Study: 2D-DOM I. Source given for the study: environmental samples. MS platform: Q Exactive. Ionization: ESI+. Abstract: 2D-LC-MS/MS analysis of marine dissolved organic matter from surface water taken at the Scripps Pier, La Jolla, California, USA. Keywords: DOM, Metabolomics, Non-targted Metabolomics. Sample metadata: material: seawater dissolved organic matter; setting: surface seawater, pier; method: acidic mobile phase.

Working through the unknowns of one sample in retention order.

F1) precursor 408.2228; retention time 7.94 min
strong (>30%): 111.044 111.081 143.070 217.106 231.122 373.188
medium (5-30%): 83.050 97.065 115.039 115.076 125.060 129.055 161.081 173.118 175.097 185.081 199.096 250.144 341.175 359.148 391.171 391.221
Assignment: The ion is C18H34NO9+. Class: Glycerolipids. Estimated probability 1.00.
Assigned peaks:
  83.050 C5H7O+
  97.065 C6H9O+
  111.044 C6H7O2+
  111.081 C7H11O+
  115.039 C5H7O3+
  115.076 C6H11O2+
  125.060 C7H9O2+
  129.055 C6H9O3+
  143.070 C7H11O3+
  161.081 C7H13O4+
  173.118 C9H17O3+
  175.097 C8H15O4+
  185.081 C9H13O4+
  199.096 C10H15O4+

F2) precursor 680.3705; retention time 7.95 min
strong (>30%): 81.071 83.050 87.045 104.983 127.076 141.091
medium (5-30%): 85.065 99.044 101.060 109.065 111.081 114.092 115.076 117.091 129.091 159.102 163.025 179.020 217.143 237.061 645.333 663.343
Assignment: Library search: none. Formula: undetermined. By mass alone: 159.102 C8H15O3+, 141.091 C8H13O2+, 129.091 C7H13O2+, 127.076 C7H11O2+, 117.091 C6H13O2+, 115.076 C6H11O2+, 114.092 C6H12NO+, 111.081 C7H11O+, 109.065 C7H9O+, 101.060 C5H9O2+, 99.044 C5H7O2+, 85.065 C5H9O+, 83.050 C5H7O+.

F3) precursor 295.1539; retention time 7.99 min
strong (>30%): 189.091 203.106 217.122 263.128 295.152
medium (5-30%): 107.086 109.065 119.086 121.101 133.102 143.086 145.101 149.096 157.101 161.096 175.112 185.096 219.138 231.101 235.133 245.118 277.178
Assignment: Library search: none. Formula: undetermined. Precursor loses CH4O to 263.128, C2H4O2 to 235.133, C6H10O4 to 149.096, C6H10O5 to 133.102. By mass alone: 161.096 C11H13O+, 157.101 C12H13+, 149.096 C10H13O+, 145.101 C11H13+, 143.086 C11H11+, 133.102 C10H13+, 121.101 C9H13+, 119.086 C9H11+, 109.065 C7H9O+, 107.086 C8H11+.

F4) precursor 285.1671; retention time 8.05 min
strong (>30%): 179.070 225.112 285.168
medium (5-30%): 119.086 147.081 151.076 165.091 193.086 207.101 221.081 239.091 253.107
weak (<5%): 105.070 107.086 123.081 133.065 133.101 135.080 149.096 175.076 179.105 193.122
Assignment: The ion is C13H26NaO5+. This ion alone may not settle the call.

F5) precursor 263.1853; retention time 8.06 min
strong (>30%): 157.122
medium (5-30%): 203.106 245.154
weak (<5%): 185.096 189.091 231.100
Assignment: Likely 2-[2-(2-hydroxyethoxy)ethoxy]ethyl heptanoate, CCCCCCC(=O)OCCOCCOCCO (C13H26O5, [M+H]+). Class: Fatty Acyls. Estimated probability 0.70.
Chance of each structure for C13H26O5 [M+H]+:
  2-[2-(2-hydroxyethoxy)ethoxy]ethyl heptanoate, CCCCCCC(=O)OCCOCCOCCO, p=70%
  not listed, p=30%
Assigned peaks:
  157.122 C9H17O2+ (piece *CCOC(=O)CCCCCC)

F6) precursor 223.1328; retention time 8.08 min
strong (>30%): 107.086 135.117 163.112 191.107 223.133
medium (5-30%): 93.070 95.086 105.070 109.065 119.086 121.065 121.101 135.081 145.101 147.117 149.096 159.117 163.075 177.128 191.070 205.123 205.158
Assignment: The ion is C13H19O3+. This scan alone may not settle the call. Estimated probability 0.98.
Assigned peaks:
  93.070 C7H9+
  95.086 C7H11+
  105.070 C8H9+
  107.086 C8H11+
  109.065 C7H9O+
  119.086 C9H11+
  121.065 C8H9O+
  121.101 C9H13+
  135.081 C9H11O+
  135.117 C10H15+
  145.101 C11H13+
  147.117 C11H15+
  149.096 C10H13O+
  159.117 C12H15+
  163.075 C10H11O2+
  163.112 C11H15O+
  177.128 C12H17O+
  191.107 C12H15O2+
  205.123 C13H17O2+
  223.133 precursor

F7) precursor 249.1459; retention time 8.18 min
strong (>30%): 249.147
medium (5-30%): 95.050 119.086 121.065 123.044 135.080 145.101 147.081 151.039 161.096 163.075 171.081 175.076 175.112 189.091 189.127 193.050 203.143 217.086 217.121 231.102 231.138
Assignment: Likely formula C13H22O3 ([M+Na]+, ion C13H22NaO3+). This ion alone may not settle the call. Estimated probability 0.82.
Assigned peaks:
  95.050 C6H7O+
  119.086 C9H11+
  121.065 C8H9O+
  123.044 C7H7O2+
  135.080 C9H11O+
  145.101 C11H13+
  147.081 C10H11O+
  161.096 C11H13O+
  175.112 C12H15O+
  189.127 C13H17O+
  217.121 C12H18NaO2+
  249.147 precursor

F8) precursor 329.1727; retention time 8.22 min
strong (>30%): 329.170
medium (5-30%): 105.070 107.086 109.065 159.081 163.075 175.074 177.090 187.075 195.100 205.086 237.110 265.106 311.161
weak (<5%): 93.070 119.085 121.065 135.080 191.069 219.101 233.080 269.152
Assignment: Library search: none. Formula: undetermined. Precursor loses C2H4O2 to 269.152. By mass alone: 107.086 C8H11+, 105.070 C8H9+, 93.070 C7H9+.

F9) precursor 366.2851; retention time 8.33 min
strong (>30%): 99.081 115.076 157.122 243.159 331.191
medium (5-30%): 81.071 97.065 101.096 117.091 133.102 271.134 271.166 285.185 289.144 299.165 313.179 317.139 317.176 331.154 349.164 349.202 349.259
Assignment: Likely formula C18H36O6 ([M+NH4]+, ion C18H40NO6+).

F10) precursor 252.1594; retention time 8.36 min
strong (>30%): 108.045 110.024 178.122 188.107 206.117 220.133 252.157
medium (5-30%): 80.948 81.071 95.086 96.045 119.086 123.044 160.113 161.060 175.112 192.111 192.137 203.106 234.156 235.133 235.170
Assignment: Likely formula C14H21NO3 ([M+H]+, ion C14H22NO3+). Estimated probability 0.77.
Assigned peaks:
  81.071 C6H9+
  95.086 C7H11+
  96.045 C5H6NO+
  108.045 C6H6NO+
  110.024 C5H4NO2+
  119.086 C9H11+
  123.044 C7H7O2+
  160.113 C11H14N+
  175.112 C12H15O+
  178.122 C11H16NO+
  188.107 C12H14NO+
  206.117 C12H16NO2+
  235.133 C14H19O3+

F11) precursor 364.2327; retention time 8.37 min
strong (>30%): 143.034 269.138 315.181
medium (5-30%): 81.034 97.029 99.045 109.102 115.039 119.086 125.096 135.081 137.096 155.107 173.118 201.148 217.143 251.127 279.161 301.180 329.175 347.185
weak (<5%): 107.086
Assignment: Ion formula probably C17H34NO7+. Estimated probability 0.65.
Assigned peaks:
  81.034 C5H5O+
  97.029 C5H5O2+
  99.045 C5H7O2+
  107.086 C8H11+
  109.102 C8H13+
  115.039 C5H7O3+
  119.086 C9H11+
  125.096 C8H13O+
  135.081 C9H11O+
  137.096 C9H13O+
  143.034 C6H7O4+
  155.107 C9H15O2+
  173.118 C9H17O3+
  201.148 C11H21O3+
  269.138 C14H21O5+
  279.161 C16H23O4+
  315.181 C16H27O6+

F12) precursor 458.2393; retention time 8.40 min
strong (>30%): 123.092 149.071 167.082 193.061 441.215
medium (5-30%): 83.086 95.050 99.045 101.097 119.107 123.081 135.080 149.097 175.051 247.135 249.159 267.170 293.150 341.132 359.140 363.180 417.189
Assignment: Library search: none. Ranked ion formulas (unconfirmed): C23H32N5O5+ (score 0.33, explains 86%). Precursor loses NH3 to 441.215. By mass alone: 167.082 C8H11N2O2+, 149.097 C10H13O+, 135.080 C9H11O+, 123.092 C7H11N2+, 119.107 C6H15O2+, 101.097 C6H13O+, 99.045 C5H7O2+, 83.086 C6H11+.

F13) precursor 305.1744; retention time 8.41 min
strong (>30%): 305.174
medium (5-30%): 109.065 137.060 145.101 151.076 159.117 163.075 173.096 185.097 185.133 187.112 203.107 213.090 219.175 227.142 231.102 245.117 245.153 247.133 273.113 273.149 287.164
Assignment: The ion is C18H25O4+. Estimated probability 0.93.
Assigned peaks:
  109.065 C7H9O+
  137.060 C8H9O2+
  145.101 C11H13+
  151.076 C9H11O2+
  159.117 C12H15+
  163.075 C10H11O2+
  173.096 C12H13O+
  185.097 C13H13O+
  185.133 C14H17+
  187.112 C13H15O+
  203.107 C13H15O2+
  219.175 C15H23O+
  231.102 C14H15O3+
  245.117 C15H17O3+
  245.153 C16H21O2+
  247.133 C15H19O3+
  273.149 C17H21O3+
  305.174 precursor

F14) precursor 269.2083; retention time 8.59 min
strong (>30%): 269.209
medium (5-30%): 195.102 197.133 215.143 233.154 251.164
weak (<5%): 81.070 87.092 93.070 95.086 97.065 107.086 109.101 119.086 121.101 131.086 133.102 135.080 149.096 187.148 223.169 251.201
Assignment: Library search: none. Formula: undetermined.

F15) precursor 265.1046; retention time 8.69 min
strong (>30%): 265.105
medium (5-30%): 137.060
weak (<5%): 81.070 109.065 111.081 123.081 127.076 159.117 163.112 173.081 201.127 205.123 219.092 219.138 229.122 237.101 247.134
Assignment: Ion formula probably C12H18NaO5+. This scan alone may not settle the call. Estimated probability 0.74.
Assigned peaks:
  81.070 C6H9+
  109.065 C7H9O+
  111.081 C7H11O+
  123.081 C8H11O+
  127.076 C7H11O2+
  137.060 C8H9O2+
  163.112 C11H15O+
  173.081 C8H13O4+
  265.105 precursor
